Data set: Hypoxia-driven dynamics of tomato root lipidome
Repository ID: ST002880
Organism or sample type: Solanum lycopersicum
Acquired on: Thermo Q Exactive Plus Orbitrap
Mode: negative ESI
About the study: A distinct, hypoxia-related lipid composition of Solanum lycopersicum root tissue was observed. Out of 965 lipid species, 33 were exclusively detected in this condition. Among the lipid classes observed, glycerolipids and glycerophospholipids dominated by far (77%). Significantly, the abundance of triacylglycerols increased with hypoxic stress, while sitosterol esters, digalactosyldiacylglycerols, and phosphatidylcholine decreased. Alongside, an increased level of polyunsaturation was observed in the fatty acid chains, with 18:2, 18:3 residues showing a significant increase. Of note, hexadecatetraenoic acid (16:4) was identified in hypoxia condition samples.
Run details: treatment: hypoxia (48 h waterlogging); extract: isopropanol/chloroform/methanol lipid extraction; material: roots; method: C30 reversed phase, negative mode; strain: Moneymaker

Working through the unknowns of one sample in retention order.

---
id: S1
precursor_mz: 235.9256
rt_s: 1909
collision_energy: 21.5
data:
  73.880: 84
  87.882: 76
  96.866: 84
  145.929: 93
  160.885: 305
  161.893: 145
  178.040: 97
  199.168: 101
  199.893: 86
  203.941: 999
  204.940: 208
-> Reads as inorganic or metal-containing ion.

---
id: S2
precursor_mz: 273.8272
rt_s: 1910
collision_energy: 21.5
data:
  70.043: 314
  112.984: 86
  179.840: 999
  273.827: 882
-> Reads as inorganic or metal-containing ion.

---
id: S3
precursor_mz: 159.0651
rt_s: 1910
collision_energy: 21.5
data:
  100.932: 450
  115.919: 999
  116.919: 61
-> Reads as inorganic or metal-containing ion. The spectrum may be mixed.

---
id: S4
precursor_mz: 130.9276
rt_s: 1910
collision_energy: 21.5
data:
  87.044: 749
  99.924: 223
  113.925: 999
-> Reads as inorganic or metal-containing ion. The spectrum may be mixed.

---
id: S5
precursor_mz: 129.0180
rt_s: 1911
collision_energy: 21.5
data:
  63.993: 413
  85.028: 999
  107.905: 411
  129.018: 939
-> Reads as inorganic or metal-containing ion. A better scan would help confirm this. The spectrum may be mixed.

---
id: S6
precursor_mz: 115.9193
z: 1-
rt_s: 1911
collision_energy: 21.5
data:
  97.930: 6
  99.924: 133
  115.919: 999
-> Reads as inorganic or metal-containing ion. A better scan would help confirm this.

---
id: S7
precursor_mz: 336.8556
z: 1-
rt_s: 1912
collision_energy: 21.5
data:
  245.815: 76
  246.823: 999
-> Reads as inorganic or metal-containing ion.

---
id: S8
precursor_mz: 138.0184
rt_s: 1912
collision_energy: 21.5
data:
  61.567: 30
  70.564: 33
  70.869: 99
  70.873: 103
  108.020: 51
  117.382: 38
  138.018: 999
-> Reads as inorganic or metal-containing ion. A better scan would help confirm this.

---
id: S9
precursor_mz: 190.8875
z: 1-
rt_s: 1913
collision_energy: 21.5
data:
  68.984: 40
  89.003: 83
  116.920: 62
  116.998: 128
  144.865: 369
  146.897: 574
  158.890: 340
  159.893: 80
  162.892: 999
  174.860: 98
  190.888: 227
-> Reads as inorganic or metal-containing ion. The spectrum may be mixed.

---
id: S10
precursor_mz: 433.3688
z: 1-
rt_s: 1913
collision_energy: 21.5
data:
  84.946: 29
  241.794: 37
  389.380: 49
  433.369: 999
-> Mass differences fit CO2 to 389.380. Ion formula C28H49O3-; adduct and structure open.

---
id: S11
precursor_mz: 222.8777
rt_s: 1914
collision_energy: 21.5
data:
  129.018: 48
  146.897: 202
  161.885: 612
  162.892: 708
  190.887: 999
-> Reads as inorganic or metal-containing ion.

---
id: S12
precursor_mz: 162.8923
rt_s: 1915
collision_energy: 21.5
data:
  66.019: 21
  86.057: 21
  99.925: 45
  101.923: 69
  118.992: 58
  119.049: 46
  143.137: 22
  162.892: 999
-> Reads as inorganic or metal-containing ion. A better scan would help confirm this.

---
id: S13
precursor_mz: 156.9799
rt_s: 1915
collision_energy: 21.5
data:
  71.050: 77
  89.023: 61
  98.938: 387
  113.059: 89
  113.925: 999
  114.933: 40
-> Reads as inorganic or metal-containing ion.

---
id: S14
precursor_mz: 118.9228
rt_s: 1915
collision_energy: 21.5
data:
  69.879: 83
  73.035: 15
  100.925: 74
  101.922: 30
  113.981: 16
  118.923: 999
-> Reads as inorganic or metal-containing ion. The spectrum may be mixed.

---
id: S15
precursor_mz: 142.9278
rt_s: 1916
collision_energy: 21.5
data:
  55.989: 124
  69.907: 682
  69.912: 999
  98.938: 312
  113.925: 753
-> Reads as inorganic or metal-containing ion.

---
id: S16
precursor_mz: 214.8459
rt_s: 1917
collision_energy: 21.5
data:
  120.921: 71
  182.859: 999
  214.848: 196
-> Reads as inorganic or metal-containing ion. A better scan would help confirm this. The spectrum may be mixed.
